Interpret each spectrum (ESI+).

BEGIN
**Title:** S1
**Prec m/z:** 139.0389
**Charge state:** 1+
{93.070, 3};
{97.065, 2};
{113.964, 2};
{121.028, 100} (C7H5O2+ loss of H2O);
{139.039, 14} (precursor)
END
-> [M+H]+ of C7H6O3; best candidate, uncertain: Salicylic acid, O=C(O)c1ccccc1O. Eluted at 521 s.
Possible structures for C7H6O3 [M+H]+ (probability): Salicylic acid, O=C(O)c1ccccc1O (0.56); 4-oxocyclohexa-1,5-diene-1-carboxylic acid, O=C1C=CC(C(=O)O)=CC1 (0.04); something else (0.40)

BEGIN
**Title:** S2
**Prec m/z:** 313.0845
{108.044, 3};
{130.050, 5} (C5H8NO3+ loss of C8H9NO2S);
{140.016, 7} (C6H6NOS+ loss of C7H11NO4);
{162.022, 3};
{166.032, 19} (C8H8NOS+ loss of C5H9NO4);
{182.027, 21} (C8H8NO2S+ loss of C5H9NO3);
{184.042, 5} (C8H10NO2S+ loss of C5H7NO3);
{194.027, 4};
{208.043, 100} (C10H10NO2S+ loss of C3H7NO3);
{225.069, 13} (C10H13N2O2S+ loss of C3H4O3);
{229.063, 2};
{253.064, 6} (C11H13N2O3S+ loss of C2H4O2);
{254.048, 5} (C11H12NO4S+ loss of C2H5NO);
{271.074, 28} (C11H15N2O4S+ loss of C2H2O);
{295.075, 6} (C13H15N2O4S+ loss of H2O);
{313.085, 6} (precursor)
END
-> [M+H]+ of C13H16N2O5S, probably Acetaminophen mercapturate, CC(=O)Nc1ccc(O)c(SCC(NC(C)=O)C(=O)O)c1. Eluted at 522 s.
Possible structures for C13H16N2O5S [M+H]+ (probability): Acetaminophen mercapturate, CC(=O)Nc1ccc(O)c(SCC(NC(C)=O)C(=O)O)c1 (0.75); something else (0.25)

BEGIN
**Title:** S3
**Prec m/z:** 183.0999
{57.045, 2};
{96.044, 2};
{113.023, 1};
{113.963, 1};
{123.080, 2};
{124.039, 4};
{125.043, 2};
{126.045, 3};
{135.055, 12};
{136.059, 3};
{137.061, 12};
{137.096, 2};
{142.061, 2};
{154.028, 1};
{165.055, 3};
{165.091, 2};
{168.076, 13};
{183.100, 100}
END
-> Mass differences fit H2O to 165.091. Low-mass fragments fit 168.076 C7H10N3O2+, 142.061 C5H8N3O2+, 137.096 C9H13O+, 124.039 C6H6NO2+, 123.080 C8H11O+, 113.023 C5H5O3+. Formula: undetermined. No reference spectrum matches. Eluted at 522 s.

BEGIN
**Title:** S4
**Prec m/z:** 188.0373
{80.049, 4};
{84.044, 6} (C4H6NO+ loss of C3H4O2S);
{114.037, 6} (C5H8NS+ loss of C2H2O3);
{142.032, 100} (C6H8NOS+ loss of CH2O2);
{142.159, 14};
{146.060, 6};
{170.027, 2};
{188.038, 22} (precursor)
END
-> [M+H]+ of C7H9NO3S; best candidate, uncertain: O=C(O)C1CSC2CCC(=O)N21. Eluted at 523 s.
Possible structures for C7H9NO3S [M+H]+ (probability): O=C(O)C1CSC2CCC(=O)N21 (0.55); something else (0.45)

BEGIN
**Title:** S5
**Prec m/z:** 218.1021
{55.055, 5} (C4H7+ loss of C5H9NO5);
{66.020, 4};
{66.090, 4};
{72.081, 100} (C4H10N+ valine immonium);
{100.039, 11} (C4H6NO2+ loss of C5H10O3);
{101.023, 33} (C4H5O3+ loss of C5H11NO2);
{110.071, 5};
{118.086, 19} (C5H12NO2+ loss of C4H4O3);
{154.086, 58} (C8H12NO2+ loss of CH2O2 + H2O);
{156.080, 8};
{172.097, 46} (C8H14NO3+ loss of CH2O2);
{200.092, 24} (C9H14NO4+ loss of H2O);
{200.108, 5}
END
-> [M+H]+ of C9H15NO5, probably 2-(3-carboxypropanoylamino)-3-methylbutanoic acid, CC(C)C(NC(=O)CCC(=O)O)C(=O)O. Eluted at 523 s.
Possible structures for C9H15NO5 [M+H]+ (probability): 2-(3-carboxypropanoylamino)-3-methylbutanoic acid, CC(C)C(NC(=O)CCC(=O)O)C(=O)O (0.72); something else (0.28)

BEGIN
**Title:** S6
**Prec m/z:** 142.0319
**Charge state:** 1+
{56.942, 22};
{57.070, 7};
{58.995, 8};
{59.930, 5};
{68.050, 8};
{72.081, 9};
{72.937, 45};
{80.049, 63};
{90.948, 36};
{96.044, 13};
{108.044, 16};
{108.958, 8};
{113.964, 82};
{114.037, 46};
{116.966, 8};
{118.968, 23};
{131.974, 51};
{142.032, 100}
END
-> Ion formula C6H8NOS+; adduct and structure open. May be an in-source fragment. Eluted at 524 s.

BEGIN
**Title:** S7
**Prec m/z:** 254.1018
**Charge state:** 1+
{136.076, 100} (C8H10NO+ tyrosine immonium);
{165.055, 13} (C9H9O3+ loss of C3H7NO2);
{182.081, 11} (C9H12NO3+ loss of C3H4O2);
{208.097, 83} (C11H14NO3+ loss of CH2O2);
{236.092, 3};
{254.102, 6} (precursor)
END
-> [M+H]+ of C12H15NO5, probably N-Lactoyl-tyrosine (N-Lac-Tyr), CC(O)C(=O)NC(Cc1ccc(O)cc1)C(=O)O. Eluted at 525 s.
Possible structures for C12H15NO5 [M+H]+ (probability): N-Lactoyl-tyrosine (N-Lac-Tyr), CC(O)C(=O)NC(Cc1ccc(O)cc1)C(=O)O (0.78); something else (0.22)

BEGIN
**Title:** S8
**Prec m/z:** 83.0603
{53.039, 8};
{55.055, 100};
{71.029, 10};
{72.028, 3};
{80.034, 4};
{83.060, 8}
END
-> C4H7N2+; most likely C4H6N2 as [M+H]+. No structure assigned. Eluted at 527 s.

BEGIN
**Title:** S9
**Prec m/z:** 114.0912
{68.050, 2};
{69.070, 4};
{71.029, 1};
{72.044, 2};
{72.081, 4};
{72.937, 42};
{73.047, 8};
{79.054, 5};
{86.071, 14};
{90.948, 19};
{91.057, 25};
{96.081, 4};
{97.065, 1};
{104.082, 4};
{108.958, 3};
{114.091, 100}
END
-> Ion formula C6H12NO+; adduct and structure open. This ion alone may not settle the call. Eluted at 528 s.

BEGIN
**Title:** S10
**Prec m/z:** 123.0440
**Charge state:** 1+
{53.039, 6} (C4H5+ loss of C3H2O2);
{55.018, 9} (C3H3O+ loss of C4H4O);
{55.055, 5};
{58.998, 3};
{67.054, 41} (C5H7+ loss of C2O2);
{79.054, 100} (C6H7+ loss of CO2);
{80.049, 3};
{81.033, 5} (C5H5O+ loss of C2H2O);
{81.070, 37};
{82.014, 5};
{93.070, 6};
{95.049, 35} (C6H7O+ loss of CO);
{95.085, 41};
{100.024, 45};
{105.034, 19} (C7H5O+ loss of H2O);
{105.070, 5};
{118.035, 21};
{123.044, 41} (precursor)
END
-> C7H7O2+; most likely C7H6O2 as [M+H]+. No structure assigned. Eluted at 528 s.

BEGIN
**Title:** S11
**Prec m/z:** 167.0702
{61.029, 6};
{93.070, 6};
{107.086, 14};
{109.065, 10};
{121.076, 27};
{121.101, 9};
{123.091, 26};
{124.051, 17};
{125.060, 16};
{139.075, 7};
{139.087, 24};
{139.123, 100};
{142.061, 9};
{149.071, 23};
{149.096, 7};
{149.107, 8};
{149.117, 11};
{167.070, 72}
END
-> C9H11O3+; most likely C9H10O3 as [M+H]+. No structure assigned. Eluted at 528 s.

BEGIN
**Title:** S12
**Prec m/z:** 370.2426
{89.060, 100} (C4H9O2+);
{107.070, 4} (C4H11O3+);
{133.086, 78} (C6H13O3+);
{161.108, 5};
{176.106, 4};
{177.112, 20} (C8H17O4+ loss of C8H19NO4);
{193.049, 17};
{194.053, 37};
{194.081, 25} (C10H12NO3+ loss of C6H24O5);
{194.099, 5};
{194.117, 26} (C11H16NO2+ loss of C5H20O6);
{194.154, 5} (C12H20NO+ loss of C4H16O7);
{219.810, 4};
{327.201, 27} (C14H31O8+ loss of C2H5N)
END
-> C16H36NO8+; most likely C8H16O4 as [2M+NH4]+. No structure assigned. This ion alone may not settle the call. Eluted at 528 s.

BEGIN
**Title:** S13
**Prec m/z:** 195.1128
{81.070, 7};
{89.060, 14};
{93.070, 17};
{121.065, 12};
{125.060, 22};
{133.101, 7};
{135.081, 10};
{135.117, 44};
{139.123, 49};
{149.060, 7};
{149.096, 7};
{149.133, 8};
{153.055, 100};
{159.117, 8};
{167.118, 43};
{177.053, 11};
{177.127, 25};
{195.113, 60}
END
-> Best ion formula, uncertain: C10H15N2O2+. Eluted at 528 s.

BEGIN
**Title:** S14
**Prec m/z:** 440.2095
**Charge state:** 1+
{76.021, 2};
{114.066, 9};
{122.027, 100} (C3H8NO2S+);
{237.164, 12} (C18H21+);
{246.076, 3};
{255.174, 85} (C18H23O+ loss of C4H11NO5S);
{265.158, 3};
{273.184, 2};
{283.169, 43} (C19H23O2+ loss of C3H11NO4S);
{301.179, 49} (C19H25O3+ loss of C3H9NO3S);
{319.191, 3};
{351.162, 27} (C19H27O4S+ loss of C3H7NO2);
{440.209, 35} (precursor)
END
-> Best ion formula, uncertain: C22H34NO6S+. Eluted at 529 s.

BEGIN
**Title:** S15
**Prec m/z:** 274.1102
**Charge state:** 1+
{67.054, 11} (C5H7+);
{91.054, 36} (C7H7+ loss of C5H13NO4S);
{93.070, 12} (C7H9+ loss of C5H11NO4S);
{99.055, 6};
{105.070, 38} (C8H9+ loss of C4H11NO4S);
{119.049, 31} (C8H7O+ loss of C4H13NO3S);
{120.081, 9} (C8H10N+ loss of C4H10O4S);
{127.050, 17};
{133.065, 24} (C9H9O+ loss of C3H11NO3S);
{135.080, 16} (C9H11O+ loss of C3H9NO3S);
{137.060, 31} (C8H9O2+ loss of C4H11NO2S);
{151.075, 69} (C9H11O2+ loss of C3H9NO2S);
{161.060, 25} (C10H9O2+ loss of C2H11NO2S);
{179.070, 72} (C10H11O3+ loss of C2H9NOS);
{197.081, 100} (C10H13O4+ loss of C2H7NS);
{256.098, 6};
{257.084, 61} (C12H17O4S+ loss of NH3);
{274.111, 23} (precursor)
END
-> Best ion formula, uncertain: C12H20NO4S+. Eluted at 530 s.

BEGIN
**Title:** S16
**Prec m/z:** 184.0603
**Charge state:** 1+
{60.045, 93} (C2H6NO+ loss of C6H4O3);
{95.013, 17} (C5H3O2+ loss of C3H7NO2);
{125.042, 100};
{138.055, 45} (C7H8NO2+ loss of CH2O2);
{138.091, 6};
{138.102, 7};
{138.128, 11};
{142.032, 6};
{153.066, 2};
{156.090, 2};
{156.102, 3};
{166.033, 5};
{166.049, 4} (C8H8NO3+ loss of H2O);
{166.073, 3};
{166.087, 8}
END
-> C8H10NO4+; most likely C8H9NO4 as [M+H]+. No structure assigned. Eluted at 532 s.
Possible structures for C8H9NO4 [M+H]+ (probability): 2-(3-hydroxy-2-methyl-4-oxo-3H-pyridin-5-yl)acetic acid, CC1=NC=C(CC(=O)O)C(=O)C1O (0.16); Nc1ccc(OCC(=O)O)c(O)c1 (in silico) (0.03); something else (0.81)

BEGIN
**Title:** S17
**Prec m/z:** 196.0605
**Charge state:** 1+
{108.044, 5} (C6H6NO+ loss of C3H4O3);
{113.963, 3};
{121.028, 100} (C7H5O2+ loss of C2H5NO2);
{126.055, 8} (C6H8NO2+ loss of C3H2O2);
{150.054, 5} (C8H8NO2+ loss of CH2O2);
{154.032, 9};
{178.049, 19} (C9H8NO3+ loss of H2O);
{178.086, 3};
{196.060, 13} (precursor)
END
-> Best ion formula, uncertain: C9H10NO4+. A better scan would help confirm this. Eluted at 535 s.

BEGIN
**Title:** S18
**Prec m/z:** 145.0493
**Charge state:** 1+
{55.018, 4};
{57.034, 6} (C3H5O+ loss of C3H4O3);
{62.929, 6};
{69.034, 4};
{71.049, 30} (C4H7O+ loss of C2H2O3);
{81.033, 8} (C5H5O+ loss of CH2O2 + H2O);
{85.028, 12} (C4H5O2+ loss of C2H4O2);
{89.039, 8};
{91.054, 6};
{99.044, 100} (C5H7O2+ loss of CH2O2);
{105.070, 4};
{117.033, 12};
{117.070, 34};
{121.966, 40};
{122.019, 81};
{127.039, 27} (C6H7O3+ loss of H2O);
{130.078, 6};
{145.050, 25} (precursor)
END
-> Ion formula C6H9O4+; adduct and structure open. A better scan would help confirm this. Eluted at 536 s.

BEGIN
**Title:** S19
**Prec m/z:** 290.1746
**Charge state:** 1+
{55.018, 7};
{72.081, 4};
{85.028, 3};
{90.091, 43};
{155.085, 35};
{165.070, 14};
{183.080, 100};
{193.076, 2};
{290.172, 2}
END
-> Best ion formula, uncertain: C17H24NO3+. This ion alone may not settle the call. Much of the strong signal is not assigned to this ion. Eluted at 536 s.

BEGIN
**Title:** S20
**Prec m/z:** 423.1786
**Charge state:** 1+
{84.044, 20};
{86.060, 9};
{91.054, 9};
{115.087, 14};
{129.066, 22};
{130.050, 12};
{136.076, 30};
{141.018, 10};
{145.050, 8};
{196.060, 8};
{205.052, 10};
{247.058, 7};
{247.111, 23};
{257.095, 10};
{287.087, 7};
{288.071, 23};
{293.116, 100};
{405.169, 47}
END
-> Mass differences fit H2O to 405.169. Tentative formulas, best first: C17H31N2O8S+ 0.78; C24H24N4NaO2+ 0.10; C20H28ClN4O4+ 0.09. Top candidate: [M+H]+ of C17H30N2O8S. Under C17H31N2O8S+: fragments: 405.169 C17H29N2O7S+, 293.116 C11H21N2O5S+, 288.071 C11H14NO8+, 287.087 C11H15N2O7+, 257.095 C11H17N2O3S+, 247.111 C10H19N2O3S+, 196.060 C9H10NO4+, 145.050 C6H9O4+, 141.018 C6H5O4+, 136.076 C8H10NO+, 130.050 C5H8NO3+, 129.066 C5H9N2O2+, 115.087 C5H11N2O+, 91.054 C7H7+, 86.060 C4H8NO+, 84.044 C4H6NO+. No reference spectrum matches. Eluted at 536 s.

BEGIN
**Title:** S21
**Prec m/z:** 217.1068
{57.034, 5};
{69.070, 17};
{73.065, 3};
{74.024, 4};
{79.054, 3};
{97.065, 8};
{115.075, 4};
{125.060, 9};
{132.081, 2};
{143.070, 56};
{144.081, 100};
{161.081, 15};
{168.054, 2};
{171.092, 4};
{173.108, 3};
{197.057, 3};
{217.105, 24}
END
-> Ion formula C10H17O5+; adduct and structure open. A better scan would help confirm this. Eluted at 540 s.

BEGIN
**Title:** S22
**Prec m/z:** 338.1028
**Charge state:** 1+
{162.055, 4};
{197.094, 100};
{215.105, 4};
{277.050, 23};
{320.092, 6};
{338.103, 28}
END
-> Tentative formulas, best first: C14H21NNaO5S+ 0.27; C17H18ClN3NaO+ 0.12. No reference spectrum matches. Eluted at 543 s.

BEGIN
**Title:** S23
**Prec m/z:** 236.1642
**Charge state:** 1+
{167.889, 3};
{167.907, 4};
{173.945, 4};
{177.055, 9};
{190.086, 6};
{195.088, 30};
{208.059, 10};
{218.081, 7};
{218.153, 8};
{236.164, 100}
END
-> Ion formula C14H22NO2+; adduct and structure open. A better scan would help confirm this. Eluted at 544 s.

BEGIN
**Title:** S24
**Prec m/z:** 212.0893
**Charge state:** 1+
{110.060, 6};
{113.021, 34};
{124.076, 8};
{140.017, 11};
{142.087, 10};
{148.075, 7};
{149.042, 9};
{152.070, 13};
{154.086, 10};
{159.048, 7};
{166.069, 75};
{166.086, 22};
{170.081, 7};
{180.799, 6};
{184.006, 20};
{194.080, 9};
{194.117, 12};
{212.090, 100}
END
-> Best ion formula, uncertain: C8H15NNaO4+. A better scan would help confirm this. Eluted at 544 s.

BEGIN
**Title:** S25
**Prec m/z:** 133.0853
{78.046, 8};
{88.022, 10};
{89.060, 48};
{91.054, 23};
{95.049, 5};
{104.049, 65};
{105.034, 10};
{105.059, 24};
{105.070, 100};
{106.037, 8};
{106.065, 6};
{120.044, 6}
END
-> Ion formula C6H13O3+; adduct and structure open. A better scan would help confirm this. Eluted at 546 s.

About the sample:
Organism: Homo sapiens
Preparation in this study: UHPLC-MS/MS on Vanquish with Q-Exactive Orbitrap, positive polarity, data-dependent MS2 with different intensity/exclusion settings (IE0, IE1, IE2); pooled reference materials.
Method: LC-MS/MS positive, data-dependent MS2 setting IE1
Material: urine
Treatment: nonsmokers
Title: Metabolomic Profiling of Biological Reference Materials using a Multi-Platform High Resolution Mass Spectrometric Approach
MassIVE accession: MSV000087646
